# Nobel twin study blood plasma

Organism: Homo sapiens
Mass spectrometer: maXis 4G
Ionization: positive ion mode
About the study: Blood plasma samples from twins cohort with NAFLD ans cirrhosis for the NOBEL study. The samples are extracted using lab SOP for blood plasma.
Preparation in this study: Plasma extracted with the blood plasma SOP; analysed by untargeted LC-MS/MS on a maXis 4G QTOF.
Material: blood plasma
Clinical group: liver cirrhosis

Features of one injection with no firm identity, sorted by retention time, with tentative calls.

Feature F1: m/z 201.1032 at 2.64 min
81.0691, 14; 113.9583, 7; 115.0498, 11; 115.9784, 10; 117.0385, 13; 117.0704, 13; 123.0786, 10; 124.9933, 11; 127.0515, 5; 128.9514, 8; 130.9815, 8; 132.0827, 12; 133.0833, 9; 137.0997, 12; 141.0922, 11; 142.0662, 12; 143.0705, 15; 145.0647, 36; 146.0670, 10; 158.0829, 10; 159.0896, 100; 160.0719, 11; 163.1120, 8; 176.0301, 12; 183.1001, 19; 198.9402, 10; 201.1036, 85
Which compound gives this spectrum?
Ion formula probably C12H13N2O+. The call may need more than this one scan. Some main peaks are unassigned, so the spectrum may be mixed.

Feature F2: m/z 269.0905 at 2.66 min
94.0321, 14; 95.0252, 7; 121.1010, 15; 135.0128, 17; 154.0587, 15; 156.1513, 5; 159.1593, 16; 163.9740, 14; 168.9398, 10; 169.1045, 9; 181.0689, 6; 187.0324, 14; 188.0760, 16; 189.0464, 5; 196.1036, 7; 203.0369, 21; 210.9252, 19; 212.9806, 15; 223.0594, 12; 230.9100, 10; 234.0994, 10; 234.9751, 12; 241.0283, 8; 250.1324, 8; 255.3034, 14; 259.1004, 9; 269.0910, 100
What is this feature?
Composition C13H14N2NaO3+; not identified further. Another ion of the same compound would help confirm this. Some main peaks are unassigned, so the spectrum may be mixed.

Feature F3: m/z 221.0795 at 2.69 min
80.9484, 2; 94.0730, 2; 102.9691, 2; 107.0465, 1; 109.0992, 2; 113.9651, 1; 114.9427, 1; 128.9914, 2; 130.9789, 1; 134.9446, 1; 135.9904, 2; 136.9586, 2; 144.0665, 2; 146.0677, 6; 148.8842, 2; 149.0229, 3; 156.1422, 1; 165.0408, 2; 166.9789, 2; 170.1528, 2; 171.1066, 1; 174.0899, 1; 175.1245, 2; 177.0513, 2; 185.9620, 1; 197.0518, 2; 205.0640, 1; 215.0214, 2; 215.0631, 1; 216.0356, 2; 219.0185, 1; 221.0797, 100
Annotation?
Composition C10H14NaO4+; not identified further. Another ion of the same compound would help confirm this.

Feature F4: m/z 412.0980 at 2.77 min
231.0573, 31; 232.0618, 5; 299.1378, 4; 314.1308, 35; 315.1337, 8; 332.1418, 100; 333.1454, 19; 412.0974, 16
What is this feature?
Likely sulfociprofloxacin, O=C(O)c1cn(C2CC2)c2cc(N3CCN(S(=O)(=O)O)CC3)c(F)cc2c1=O (C17H18FN3O6S, [M+H]+).
Candidates for C17H18FN3O6S [M+H]+, with the chance of each: sulfociprofloxacin, O=C(O)c1cn(C2CC2)c2cc(N3CCN(S(=O)(=O)O)CC3)c(F)cc2c1=O: 77%; not listed: 23%
Annotated peaks: 314.1308 C17H17FN3O2+ (loss of H2O4S); 332.1418 C17H19FN3O3+ from *N1CCN(c2cc3c(cc2F)c(=O)c(C(=O)O)cn3C2CC2)CC1; 412.0974 C17H19FN3O6S+ precursor

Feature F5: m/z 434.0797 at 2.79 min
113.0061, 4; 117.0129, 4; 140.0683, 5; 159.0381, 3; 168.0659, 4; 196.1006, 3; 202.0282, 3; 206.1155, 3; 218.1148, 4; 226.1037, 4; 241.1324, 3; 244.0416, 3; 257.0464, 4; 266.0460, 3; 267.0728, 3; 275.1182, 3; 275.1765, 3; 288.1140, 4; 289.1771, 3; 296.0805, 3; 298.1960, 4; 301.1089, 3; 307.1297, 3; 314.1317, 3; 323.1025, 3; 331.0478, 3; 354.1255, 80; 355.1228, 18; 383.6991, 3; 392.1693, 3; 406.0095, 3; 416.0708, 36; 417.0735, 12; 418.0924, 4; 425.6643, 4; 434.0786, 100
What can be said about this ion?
Likely sulfociprofloxacin, O=C(O)c1cn(C2CC2)c2cc(N3CCN(S(=O)(=O)O)CC3)c(F)cc2c1=O (C17H18FN3O6S, [M+Na]+). Another ion of the same compound would help confirm this.
Annotated peaks: 113.0061 C5H5OS+; 117.0129 C3H5N2OS+; 159.0381 C3H8N2NaO4+; 168.0659 C8H10NO3+; 354.1255 C17H18FN3NaO3+ (loss of SO3); 416.0708 C17H16FN3NaO5S+ (loss of H2O); 434.0786 C17H18FN3NaO6S+ precursor

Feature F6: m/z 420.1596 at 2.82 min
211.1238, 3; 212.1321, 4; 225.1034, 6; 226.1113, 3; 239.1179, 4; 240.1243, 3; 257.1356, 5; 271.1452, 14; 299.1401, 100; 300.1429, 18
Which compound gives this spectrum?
Likely formula C20H25N3O5S ([M+H]+, ion C20H26N3O5S+).
Annotated peaks: 225.1034 C14H13N2O+; 257.1356 C17H21S+; 271.1452 C16H19N2O2+; 299.1401 C17H19N2O3+

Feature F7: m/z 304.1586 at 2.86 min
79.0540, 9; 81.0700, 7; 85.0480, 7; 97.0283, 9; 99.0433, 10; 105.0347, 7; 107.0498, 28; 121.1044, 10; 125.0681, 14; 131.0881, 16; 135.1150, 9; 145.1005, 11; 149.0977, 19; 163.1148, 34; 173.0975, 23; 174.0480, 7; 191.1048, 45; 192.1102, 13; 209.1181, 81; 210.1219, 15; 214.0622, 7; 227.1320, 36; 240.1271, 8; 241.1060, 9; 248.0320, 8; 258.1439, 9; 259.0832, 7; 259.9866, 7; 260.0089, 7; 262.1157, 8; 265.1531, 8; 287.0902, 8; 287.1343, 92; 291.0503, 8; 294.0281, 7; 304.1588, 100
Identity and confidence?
Small ions: 81.0700 C6H9+, 79.0540 C6H7+. Formula: undetermined. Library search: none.

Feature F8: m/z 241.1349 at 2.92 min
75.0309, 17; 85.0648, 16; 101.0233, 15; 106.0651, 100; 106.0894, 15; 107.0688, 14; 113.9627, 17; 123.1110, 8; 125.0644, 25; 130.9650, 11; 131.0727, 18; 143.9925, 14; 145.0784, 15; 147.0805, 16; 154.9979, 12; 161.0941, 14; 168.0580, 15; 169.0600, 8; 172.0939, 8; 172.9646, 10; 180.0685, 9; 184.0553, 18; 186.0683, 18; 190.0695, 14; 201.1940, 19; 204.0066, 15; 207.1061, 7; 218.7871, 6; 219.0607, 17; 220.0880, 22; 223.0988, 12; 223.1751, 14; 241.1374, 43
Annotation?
Small ions: 106.0651 C7H8N+. Formula candidates: C15H17N2O+ 0.47. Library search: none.

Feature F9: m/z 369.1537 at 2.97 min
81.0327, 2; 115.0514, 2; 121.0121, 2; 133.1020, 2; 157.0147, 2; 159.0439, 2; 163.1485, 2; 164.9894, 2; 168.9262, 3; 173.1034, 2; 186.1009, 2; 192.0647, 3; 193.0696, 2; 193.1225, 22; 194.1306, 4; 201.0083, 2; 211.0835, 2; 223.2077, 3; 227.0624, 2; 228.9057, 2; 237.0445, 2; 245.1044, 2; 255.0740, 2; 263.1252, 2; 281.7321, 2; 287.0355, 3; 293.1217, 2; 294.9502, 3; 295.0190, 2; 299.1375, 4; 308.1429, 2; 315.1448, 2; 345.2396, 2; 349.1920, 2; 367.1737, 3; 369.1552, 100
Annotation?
Ion formula probably C16H26NaO8+. A better scan would help confirm this.
Annotated peaks: 133.1020 C10H13+; 157.0147 C6H5O5+; 159.0439 C10H7O2+; 163.1485 C12H19+; 193.1225 C12H17O2+; 194.1306 C12H18O2+•; 211.0835 C7H15O7+; 245.1044 C11H17O6+; 263.1252 C13H20NaO4+; 293.1217 C10H22NaO8+ (loss of C6H4); 369.1552 C16H26NaO8+ precursor

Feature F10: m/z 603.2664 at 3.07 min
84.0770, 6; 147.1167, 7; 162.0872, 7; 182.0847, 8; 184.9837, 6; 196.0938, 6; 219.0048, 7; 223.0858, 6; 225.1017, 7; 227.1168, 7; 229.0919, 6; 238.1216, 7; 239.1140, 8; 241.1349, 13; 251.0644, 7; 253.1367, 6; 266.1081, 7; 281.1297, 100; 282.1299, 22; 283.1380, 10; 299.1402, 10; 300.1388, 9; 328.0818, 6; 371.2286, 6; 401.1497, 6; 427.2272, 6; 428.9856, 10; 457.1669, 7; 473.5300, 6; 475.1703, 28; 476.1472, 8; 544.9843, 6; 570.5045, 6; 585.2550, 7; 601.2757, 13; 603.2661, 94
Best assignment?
Ion formula probably C33H39N4O5S+. Class: Tetrapyrroles and derivatives.
Annotated peaks: 147.1167 C11H15+; 162.0872 C5H12N3O3+; 196.0938 C5H14N3O5+; 223.0858 C6H15N4O3S+; 225.1017 C6H17N4O3S+; 239.1140 C10H15N4O3+; 251.0644 C15H11N2S+; 253.1367 C13H21N2OS+; 266.1081 C10H20NO5S+; 283.1380 C15H23O3S+; 401.1497 C24H21N2O4+; 475.1703 C27H27N2O4S+; 585.2550 C33H37N4O4S+ (loss of H2O); 603.2661 C33H39N4O5S+ precursor

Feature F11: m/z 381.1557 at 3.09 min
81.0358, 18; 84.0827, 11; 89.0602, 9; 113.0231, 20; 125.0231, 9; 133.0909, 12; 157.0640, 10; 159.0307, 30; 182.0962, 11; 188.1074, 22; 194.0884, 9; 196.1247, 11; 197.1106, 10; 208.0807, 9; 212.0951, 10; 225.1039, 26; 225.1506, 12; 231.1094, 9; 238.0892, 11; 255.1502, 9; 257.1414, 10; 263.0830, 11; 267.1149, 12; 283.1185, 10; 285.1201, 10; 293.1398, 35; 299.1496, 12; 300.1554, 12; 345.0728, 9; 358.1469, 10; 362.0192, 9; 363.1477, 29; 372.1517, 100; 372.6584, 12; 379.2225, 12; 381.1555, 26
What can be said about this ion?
Neutral losses: H2O to 363.1477. Small ions: 113.0231 C5H5O3+, 89.0602 C4H9O2+. Formula: undetermined. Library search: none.

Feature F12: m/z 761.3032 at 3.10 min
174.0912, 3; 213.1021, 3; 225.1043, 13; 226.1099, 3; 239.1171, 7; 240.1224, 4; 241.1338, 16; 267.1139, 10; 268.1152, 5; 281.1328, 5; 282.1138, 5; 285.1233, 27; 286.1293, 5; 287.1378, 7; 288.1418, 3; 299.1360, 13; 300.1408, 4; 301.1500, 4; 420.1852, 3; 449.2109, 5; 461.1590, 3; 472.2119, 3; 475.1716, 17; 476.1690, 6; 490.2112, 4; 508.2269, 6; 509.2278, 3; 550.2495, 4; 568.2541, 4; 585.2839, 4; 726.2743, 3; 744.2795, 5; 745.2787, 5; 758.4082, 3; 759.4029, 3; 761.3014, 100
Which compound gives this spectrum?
Likely formula C39H44N4O12 ([M+H]+, ion C39H45N4O12+).
Candidates for C39H44N4O12 [M+H]+, with the chance of each: Bilirubin glucuronide, C=CC1=C(C)C(=Cc2[nH]c(Cc3[nH]c(C=C4NC(=O)C(C)=C4C=C)c(C)c3CCC(=O)O)c(CCC(=O)OC3OC(C(=O)O)C(O)C(O)C3O)c2C)NC1=O: 19%; mono(glucosyluronic acid)bilirubin, C=CC1=C(C)C(=Cc2[nH]c(Cc3[nH]c(C=C4NC(=O)C(C)=C4C=C)c(C)c3CCC(=O)OC3OC(C(=O)O)C(O)C(O)C3O)c(CCC(=O)O)c2C)NC1=O: 12%; C=CC1=C(C)C(=CC2=NC(Cc3[nH]c(C=C4NC(=O)C(C)=C4C=C)c(C)c3CCC(=O)OC3OC(C(=O)O)C(O)C(O)C3O)C(CCC(=O)O)=C2C)NC1=O: 9%; C=CC1=C(C)C(=Cc2[nH]c(Cc3[nH]c(C=C4NC(=O)C(C)=C4C=C)c(C)c3CCC(=O)O)c(CCC(=O)OC3C(O)C(O)OC(C(=O)O)C3O)c2C)NC1=O: 7%; C=CC1=C(C)C(=Cc2[nH]c(Cc3[nH]c(C=C4NC(=O)C(C)=C4C=C)c(C)c3CCC(=O)OC3C(O)C(O)OC(C(=O)O)C3O)c(CCC(=O)O)c2C)NC1=O: 6%; not listed: 47%
Annotated peaks: 213.1021 C13H13N2O+; 225.1043 C14H13N2O+; 239.1171 C12H17NO4+•; 241.1338 C15H17N2O+; 267.1139 C16H15N2O2+; 281.1328 C22H17+; 282.1138 C17H16NO3+; 285.1233 C16H17N2O3+; 301.1500 C11H25O9+; 476.1690 C22H26N3O9+; 490.2112 C25H32NO9+; 744.2795 C39H42N3O12+ (loss of NH3); 745.2787 C38H41N4O12+ (loss of CH4); 761.3014 C39H45N4O12+ precursor

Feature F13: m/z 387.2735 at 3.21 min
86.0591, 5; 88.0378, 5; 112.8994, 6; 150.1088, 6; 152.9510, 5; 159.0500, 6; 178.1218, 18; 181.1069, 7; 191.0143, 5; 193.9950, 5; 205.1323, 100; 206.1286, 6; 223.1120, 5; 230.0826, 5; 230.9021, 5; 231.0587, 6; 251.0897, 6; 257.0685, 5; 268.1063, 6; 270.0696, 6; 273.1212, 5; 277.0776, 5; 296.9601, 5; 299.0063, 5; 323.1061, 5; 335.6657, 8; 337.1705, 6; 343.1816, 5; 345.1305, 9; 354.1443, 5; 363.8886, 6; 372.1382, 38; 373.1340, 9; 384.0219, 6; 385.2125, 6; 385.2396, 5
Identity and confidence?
Ion formula probably C20H36N4NaO2+. A better scan would help confirm this.
Annotated peaks: 178.1218 C9H17NNaO+; 181.1069 C6H14N4NaO+; 205.1323 C10H18N2NaO+

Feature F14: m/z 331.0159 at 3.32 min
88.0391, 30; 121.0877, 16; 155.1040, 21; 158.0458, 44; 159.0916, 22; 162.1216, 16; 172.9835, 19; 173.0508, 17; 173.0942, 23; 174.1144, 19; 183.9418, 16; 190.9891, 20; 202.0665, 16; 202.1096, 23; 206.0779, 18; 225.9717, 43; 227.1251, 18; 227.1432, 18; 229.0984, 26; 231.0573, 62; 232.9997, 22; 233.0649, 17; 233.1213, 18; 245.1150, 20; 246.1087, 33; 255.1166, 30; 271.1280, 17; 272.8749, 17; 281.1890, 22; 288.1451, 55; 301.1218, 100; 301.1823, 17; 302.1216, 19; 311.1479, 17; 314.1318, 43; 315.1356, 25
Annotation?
Small ions: 88.0391 C3H6NO2+. Formula: undetermined. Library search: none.

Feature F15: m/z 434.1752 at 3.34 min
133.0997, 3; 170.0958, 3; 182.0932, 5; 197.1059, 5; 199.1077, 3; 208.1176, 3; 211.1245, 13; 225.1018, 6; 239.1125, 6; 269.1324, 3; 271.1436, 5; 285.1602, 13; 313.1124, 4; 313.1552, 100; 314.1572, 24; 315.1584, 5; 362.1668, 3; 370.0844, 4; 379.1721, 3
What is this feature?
Formula candidates: C21H28N3O5S+ 0.47. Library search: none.

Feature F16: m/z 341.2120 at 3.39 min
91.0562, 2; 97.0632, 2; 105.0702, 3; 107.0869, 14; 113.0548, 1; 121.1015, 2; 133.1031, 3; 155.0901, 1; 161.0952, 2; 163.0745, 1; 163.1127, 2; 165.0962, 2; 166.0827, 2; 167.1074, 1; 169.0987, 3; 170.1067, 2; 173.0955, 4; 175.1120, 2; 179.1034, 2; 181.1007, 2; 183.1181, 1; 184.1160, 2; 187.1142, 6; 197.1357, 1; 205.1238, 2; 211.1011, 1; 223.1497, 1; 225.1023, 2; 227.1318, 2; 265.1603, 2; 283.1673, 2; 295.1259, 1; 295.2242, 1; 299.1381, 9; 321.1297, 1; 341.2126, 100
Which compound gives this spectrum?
Tentatively Canrenoic acid, CC12CCC(=O)C=C1C=CC1C2CCC2(C)C1CCC2(O)CCC(=O)O (C22H30O4, [M+H-H2O]+).
